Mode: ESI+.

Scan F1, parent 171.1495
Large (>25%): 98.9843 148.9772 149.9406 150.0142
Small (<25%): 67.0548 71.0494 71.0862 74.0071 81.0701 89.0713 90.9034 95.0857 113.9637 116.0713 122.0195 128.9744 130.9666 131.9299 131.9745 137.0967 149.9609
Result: Composition C9H19N2O+; not identified further. A better scan would help confirm this. Some main peaks are unassigned, so the spectrum may be mixed. RT = 8.9 min

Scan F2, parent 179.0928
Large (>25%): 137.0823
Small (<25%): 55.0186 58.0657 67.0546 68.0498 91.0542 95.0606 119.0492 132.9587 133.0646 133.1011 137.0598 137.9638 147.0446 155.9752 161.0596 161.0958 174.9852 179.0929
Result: Ion formula probably C8H11N4O+. The call may need more than this one scan. (p = 0.68). RT = 8.9 min.
Annotated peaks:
- 179.0929: precursor
- 137.0823: C6H9N4+
- 95.0606: C5H7N2+
- 58.0657: C3H8N+

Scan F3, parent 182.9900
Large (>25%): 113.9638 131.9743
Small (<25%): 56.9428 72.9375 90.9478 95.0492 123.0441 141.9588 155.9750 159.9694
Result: Reads as inorganic or metal-containing ion. (p = 0.80). RT = 9.0 min

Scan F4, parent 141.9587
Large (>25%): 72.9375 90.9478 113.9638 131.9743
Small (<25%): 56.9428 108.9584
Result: Reads as inorganic or metal-containing ion. (p = 0.80). RT = 9.0 min

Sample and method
Source: Homo sapiens
Instrument: Q Exactive
Preparation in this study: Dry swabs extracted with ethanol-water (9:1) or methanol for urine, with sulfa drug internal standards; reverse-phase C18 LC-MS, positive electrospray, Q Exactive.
Run details: clinical group: healthy; method: C18 positive ESI, Q Exactive; material: vagina; extract: ethanol-water (9:1)
Study: Amerindians UrbanizationGradient
